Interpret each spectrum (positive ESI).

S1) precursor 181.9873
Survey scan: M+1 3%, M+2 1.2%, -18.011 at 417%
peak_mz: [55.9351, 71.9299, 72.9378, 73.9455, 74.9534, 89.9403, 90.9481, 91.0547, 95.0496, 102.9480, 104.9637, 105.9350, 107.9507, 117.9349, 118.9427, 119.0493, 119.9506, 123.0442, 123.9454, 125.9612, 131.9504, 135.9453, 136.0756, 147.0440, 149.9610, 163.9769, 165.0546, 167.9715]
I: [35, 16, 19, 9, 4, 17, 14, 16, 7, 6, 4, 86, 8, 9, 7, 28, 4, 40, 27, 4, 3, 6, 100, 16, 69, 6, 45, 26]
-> Reads as inorganic or metal-containing ion. Observed at 152 s. Energy setting: 40.

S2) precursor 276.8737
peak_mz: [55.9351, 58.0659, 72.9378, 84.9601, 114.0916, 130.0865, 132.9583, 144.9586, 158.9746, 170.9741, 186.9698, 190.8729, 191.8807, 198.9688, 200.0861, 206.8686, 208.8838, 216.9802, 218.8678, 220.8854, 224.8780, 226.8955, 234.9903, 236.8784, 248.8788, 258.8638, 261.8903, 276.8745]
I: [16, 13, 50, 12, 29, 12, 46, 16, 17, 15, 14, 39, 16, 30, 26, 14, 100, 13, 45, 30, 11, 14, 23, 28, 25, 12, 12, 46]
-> Reads as inorganic or metal-containing ion. The spectrum may be mixed. Observed at 152 s. Energy setting: 40.

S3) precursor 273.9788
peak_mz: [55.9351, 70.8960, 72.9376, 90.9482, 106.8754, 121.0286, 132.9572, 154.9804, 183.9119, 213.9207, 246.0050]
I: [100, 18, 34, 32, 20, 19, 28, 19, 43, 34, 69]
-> Reads as inorganic or metal-containing ion. The spectrum may be mixed. Observed at 153 s. Energy setting: 40.

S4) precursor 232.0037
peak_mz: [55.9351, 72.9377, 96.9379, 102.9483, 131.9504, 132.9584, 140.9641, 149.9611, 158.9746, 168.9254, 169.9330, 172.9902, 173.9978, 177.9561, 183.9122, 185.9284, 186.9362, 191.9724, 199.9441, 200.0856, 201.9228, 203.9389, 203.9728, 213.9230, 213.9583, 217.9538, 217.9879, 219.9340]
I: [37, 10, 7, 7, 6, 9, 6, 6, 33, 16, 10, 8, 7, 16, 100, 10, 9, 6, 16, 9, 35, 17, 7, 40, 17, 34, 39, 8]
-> Reads as inorganic or metal-containing ion. The spectrum may be mixed. Observed at 153 s. Energy setting: 40.

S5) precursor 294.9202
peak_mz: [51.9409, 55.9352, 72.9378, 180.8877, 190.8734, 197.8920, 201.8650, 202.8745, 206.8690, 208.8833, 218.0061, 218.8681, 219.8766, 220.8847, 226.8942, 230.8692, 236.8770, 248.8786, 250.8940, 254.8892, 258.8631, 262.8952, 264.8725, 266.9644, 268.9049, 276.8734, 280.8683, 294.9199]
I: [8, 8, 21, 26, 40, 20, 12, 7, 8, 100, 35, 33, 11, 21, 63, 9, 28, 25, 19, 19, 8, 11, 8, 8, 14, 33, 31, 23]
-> Reads as inorganic or metal-containing ion. The spectrum may be mixed. Observed at 154 s. Energy setting: 40.

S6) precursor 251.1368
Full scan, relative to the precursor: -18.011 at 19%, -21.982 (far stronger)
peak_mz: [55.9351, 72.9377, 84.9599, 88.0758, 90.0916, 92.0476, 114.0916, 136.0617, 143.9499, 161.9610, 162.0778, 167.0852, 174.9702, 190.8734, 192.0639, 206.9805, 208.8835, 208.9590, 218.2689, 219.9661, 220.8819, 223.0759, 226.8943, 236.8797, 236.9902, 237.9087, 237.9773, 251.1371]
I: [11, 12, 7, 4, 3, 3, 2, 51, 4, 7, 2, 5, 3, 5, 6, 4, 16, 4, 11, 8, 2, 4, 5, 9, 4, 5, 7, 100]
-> The ion is C11H20N2NaO3+. This ion alone may not settle the call. Observed at 153 s. Energy setting: 40.

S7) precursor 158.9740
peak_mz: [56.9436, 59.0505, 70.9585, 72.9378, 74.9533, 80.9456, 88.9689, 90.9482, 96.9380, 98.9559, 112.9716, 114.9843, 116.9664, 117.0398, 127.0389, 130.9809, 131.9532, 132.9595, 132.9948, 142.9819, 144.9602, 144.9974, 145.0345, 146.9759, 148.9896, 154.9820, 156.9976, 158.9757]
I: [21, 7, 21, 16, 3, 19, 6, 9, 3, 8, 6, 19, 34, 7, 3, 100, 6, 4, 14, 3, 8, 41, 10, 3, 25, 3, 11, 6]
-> Reads as inorganic or metal-containing ion. The spectrum may be mixed. Observed at 153 s. Energy setting: 40.

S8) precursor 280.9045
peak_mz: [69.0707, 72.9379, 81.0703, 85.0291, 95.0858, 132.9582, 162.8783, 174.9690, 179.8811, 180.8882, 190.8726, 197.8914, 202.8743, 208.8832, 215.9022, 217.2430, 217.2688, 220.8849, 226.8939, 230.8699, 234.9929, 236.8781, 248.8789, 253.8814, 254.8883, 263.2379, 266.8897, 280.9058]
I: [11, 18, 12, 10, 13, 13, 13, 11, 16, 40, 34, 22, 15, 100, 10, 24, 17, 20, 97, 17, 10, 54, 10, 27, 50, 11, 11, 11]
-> Reads as inorganic or metal-containing ion. The spectrum may be mixed. Observed at 154 s. Energy setting: 40.

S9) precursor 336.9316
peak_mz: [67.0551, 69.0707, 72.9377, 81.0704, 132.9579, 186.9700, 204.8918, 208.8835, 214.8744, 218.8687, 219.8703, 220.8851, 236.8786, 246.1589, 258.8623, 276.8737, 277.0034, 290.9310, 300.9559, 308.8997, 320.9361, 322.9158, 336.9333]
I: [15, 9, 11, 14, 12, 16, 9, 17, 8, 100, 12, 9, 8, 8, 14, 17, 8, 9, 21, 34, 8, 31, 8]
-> Reads as inorganic or metal-containing ion. The spectrum may be mixed. Observed at 153 s. Energy setting: 40.

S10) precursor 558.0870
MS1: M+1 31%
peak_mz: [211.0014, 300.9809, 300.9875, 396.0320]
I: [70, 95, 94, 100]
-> Reads as inorganic or metal-containing ion. A better scan would help confirm this. Observed at 153 s. Energy setting: 40.

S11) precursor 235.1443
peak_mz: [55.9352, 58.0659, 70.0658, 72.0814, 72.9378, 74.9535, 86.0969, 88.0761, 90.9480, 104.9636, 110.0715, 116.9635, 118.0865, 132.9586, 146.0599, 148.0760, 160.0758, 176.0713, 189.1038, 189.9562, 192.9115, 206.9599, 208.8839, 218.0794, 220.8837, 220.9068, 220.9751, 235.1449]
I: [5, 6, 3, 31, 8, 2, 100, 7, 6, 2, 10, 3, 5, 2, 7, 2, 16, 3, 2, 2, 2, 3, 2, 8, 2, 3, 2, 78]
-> [M+H]+ of C13H18N2O2; a weak lead is CC(O)CNCCc1c[nH]c2ccc(O)cc12 or something close to it. This spectrum alone may not be enough to confirm it. The spectrum may be mixed. Observed at 154 s. Energy setting: 40.
Possible structures for C13H18N2O2 [M+H]+ (probability): 0.38 CC(O)CNCCc1c[nH]c2ccc(O)cc12 | 0.03 CC(CO)NCCc1c[nH]c2ccc(O)cc12 | 0.59 none of these

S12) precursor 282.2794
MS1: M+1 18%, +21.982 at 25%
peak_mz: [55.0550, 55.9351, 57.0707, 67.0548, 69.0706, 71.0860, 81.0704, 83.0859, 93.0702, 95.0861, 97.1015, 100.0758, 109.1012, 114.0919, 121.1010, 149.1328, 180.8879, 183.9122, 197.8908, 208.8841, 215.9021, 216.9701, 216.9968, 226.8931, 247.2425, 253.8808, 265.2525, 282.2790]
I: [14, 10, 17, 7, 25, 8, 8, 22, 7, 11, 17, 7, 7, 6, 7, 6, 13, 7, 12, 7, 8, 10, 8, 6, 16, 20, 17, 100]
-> Main product ions: 83.0859 C6H11+, 69.0706 C5H9+, 57.0707 C4H9+. The ion is C18H36NO+. Observed at 153 s. Energy setting: 40.

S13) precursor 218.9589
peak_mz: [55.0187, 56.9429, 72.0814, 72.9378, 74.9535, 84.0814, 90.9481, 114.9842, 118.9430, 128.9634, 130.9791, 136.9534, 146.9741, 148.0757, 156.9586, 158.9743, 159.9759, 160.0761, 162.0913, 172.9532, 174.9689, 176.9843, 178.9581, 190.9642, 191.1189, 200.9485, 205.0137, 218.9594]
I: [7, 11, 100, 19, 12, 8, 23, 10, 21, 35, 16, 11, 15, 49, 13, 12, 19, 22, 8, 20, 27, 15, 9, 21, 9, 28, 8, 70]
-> Reads as inorganic or metal-containing ion. The spectrum may be mixed. Observed at 154 s. Energy setting: 40.

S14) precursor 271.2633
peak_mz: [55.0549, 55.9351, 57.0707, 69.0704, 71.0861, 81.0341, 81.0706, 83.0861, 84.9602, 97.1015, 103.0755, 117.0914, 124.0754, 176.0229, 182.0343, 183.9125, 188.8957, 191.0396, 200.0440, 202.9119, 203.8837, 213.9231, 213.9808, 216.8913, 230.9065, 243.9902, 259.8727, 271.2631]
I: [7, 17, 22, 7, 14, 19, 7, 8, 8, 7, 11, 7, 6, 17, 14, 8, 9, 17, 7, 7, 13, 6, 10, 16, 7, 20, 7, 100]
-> Peaks explained: 103.0755 C5H11O2+, 71.0861 C5H11+, 57.0707 C4H9+. C17H35O2+; most likely C17H34O2 as [M+H]+. No structure assigned. The spectrum may be mixed. Observed at 153 s. Energy setting: 40.

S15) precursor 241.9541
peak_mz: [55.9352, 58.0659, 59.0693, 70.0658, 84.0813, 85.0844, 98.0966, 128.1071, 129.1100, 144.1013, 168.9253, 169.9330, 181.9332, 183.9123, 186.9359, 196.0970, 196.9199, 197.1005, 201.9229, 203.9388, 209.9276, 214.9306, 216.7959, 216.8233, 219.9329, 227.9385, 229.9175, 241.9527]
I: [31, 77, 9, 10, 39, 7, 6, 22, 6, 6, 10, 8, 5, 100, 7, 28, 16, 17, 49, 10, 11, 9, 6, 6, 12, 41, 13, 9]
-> Likely iron adduct ion: FeC4H10O6S+. The spectrum may be mixed. Observed at 152 s. Energy setting: 40.

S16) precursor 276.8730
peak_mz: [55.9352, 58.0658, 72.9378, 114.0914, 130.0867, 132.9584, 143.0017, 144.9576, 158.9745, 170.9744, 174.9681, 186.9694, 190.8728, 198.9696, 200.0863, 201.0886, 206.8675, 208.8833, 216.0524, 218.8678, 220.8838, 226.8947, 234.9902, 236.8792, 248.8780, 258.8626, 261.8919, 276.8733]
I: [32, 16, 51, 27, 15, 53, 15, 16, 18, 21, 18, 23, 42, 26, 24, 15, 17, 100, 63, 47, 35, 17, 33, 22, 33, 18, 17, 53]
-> Reads as inorganic or metal-containing ion. The spectrum may be mixed. Observed at 153 s. Energy setting: 40.

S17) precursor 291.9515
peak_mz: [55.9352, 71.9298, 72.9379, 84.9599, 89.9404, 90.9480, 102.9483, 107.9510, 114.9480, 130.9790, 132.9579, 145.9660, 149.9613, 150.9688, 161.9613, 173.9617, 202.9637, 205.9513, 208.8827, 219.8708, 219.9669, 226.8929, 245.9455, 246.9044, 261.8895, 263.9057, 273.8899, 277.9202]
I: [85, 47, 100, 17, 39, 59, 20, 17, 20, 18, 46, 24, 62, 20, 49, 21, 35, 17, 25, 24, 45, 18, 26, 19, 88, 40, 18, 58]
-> Reads as inorganic or metal-containing ion. Observed at 152 s. Energy setting: 40.

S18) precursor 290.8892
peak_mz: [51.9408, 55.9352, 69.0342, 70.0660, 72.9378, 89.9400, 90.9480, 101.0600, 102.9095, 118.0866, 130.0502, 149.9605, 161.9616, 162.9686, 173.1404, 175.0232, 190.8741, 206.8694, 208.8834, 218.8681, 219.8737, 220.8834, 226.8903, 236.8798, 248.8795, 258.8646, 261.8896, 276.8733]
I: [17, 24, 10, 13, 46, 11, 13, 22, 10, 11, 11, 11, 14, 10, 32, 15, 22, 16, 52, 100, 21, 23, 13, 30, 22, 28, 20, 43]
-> Reads as inorganic or metal-containing ion. The spectrum may be mixed. Observed at 154 s. Energy setting: 40.

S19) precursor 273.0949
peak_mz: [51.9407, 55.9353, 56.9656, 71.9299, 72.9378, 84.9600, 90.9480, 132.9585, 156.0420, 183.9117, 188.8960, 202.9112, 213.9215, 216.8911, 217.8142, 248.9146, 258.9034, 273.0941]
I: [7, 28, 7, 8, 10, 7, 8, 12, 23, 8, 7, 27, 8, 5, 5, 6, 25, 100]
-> Reads as inorganic or metal-containing ion. The spectrum may be mixed. Observed at 153 s. Energy setting: 40.

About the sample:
Organism or sample type: Triticum aestivum
Mass spectrometer: Thermo Q Exactive HF-X Orbitrap
Extract: 80% methanol
Material: grain
Method: positive polarity, C18
Strain: Zhengmai 7698
This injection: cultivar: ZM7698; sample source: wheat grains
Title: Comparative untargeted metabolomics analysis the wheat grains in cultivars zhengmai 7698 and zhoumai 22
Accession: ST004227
